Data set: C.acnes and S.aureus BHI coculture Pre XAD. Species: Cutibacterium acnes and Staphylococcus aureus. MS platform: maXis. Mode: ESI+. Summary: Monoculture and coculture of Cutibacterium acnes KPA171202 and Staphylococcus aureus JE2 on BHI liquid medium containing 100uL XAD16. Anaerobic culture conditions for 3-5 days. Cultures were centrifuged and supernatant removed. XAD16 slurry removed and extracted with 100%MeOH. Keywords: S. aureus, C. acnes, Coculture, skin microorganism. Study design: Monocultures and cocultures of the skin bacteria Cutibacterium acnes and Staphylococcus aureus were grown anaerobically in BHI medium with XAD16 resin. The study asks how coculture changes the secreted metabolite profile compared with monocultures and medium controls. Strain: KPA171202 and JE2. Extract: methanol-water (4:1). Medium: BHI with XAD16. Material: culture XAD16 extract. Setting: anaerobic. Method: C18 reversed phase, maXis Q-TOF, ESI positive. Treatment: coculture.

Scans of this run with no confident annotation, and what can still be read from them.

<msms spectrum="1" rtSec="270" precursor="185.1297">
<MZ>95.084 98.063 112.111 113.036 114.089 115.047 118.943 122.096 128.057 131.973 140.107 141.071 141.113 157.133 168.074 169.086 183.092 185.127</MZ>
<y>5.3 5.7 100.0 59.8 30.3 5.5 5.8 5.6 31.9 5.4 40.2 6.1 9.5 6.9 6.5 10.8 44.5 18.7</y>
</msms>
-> By mass alone: 140.107 C8H14NO+, 122.096 C8H12N+. Formula: undetermined. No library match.

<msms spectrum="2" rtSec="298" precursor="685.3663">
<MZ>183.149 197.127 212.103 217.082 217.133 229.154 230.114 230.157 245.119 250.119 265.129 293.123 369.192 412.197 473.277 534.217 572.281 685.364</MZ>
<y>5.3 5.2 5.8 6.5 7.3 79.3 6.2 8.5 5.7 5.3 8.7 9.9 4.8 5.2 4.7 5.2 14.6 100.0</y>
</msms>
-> Formula: undetermined. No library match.

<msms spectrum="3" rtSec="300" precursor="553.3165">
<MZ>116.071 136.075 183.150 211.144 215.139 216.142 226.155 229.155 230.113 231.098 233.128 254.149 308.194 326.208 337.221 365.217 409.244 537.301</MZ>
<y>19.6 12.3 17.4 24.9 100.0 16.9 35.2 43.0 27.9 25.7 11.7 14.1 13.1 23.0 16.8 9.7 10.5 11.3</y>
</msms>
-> By mass alone: 116.071 C5H10NO2+. Formula: undetermined. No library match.

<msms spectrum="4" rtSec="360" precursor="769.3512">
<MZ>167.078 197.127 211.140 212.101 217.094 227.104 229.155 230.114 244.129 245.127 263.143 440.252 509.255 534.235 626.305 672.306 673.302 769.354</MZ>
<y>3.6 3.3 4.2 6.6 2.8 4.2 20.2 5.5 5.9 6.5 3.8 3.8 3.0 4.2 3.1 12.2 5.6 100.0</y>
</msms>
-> Likely formula C39H50N6O9 ([M+Na]+, ion C39H50N6NaO9+). Another ion of the same compound would help confirm this. Estimated probability 0.71.
Assigned peaks: 197.127 C8H15N5O+•; 211.140 C6H19N4O4+; 217.094 C10H14N2NaO2+; 229.155 C11H21N2O3+; 230.114 C9H16N3O4+; 244.129 C10H18N3O4+; 245.127 C12H15N5O+•; 263.143 C19H19O+; 626.305 C31H45N3NaO9+; 769.354 C39H50N6NaO9+ (precursor)

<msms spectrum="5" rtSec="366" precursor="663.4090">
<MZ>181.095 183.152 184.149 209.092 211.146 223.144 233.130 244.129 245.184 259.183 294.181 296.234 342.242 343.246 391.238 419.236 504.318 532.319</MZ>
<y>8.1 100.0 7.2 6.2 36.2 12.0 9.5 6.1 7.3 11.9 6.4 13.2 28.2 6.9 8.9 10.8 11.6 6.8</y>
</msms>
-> Likely formula C33H54N6O8 ([M+H]+, ion C33H55N6O8+).

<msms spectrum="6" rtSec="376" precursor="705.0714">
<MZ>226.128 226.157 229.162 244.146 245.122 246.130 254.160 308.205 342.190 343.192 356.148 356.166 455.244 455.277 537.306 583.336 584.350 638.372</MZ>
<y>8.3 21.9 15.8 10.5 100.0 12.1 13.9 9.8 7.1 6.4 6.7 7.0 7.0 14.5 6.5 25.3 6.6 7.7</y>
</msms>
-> Ranked ion formulas (unconfirmed): C17H31N4O20P2S+ (65% of fragment height). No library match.

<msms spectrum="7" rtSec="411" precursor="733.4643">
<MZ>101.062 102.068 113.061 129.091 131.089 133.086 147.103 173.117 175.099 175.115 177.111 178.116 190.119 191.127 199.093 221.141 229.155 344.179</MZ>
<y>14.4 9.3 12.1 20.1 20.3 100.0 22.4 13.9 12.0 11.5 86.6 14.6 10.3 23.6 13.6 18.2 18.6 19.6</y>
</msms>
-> By mass alone: 133.086 C6H13O3+, 129.091 C7H13O2+. Possible markers: 133.086 (polyethylene glycol unit). Formula: undetermined. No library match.

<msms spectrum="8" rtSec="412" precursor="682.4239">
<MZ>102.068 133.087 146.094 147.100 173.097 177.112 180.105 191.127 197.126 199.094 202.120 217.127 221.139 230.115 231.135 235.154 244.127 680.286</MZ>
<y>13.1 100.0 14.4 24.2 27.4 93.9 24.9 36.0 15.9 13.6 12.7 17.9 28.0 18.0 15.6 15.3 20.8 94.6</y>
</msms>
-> Ion formula probably C29H64NO16+. This spectrum alone may not be enough to confirm it.
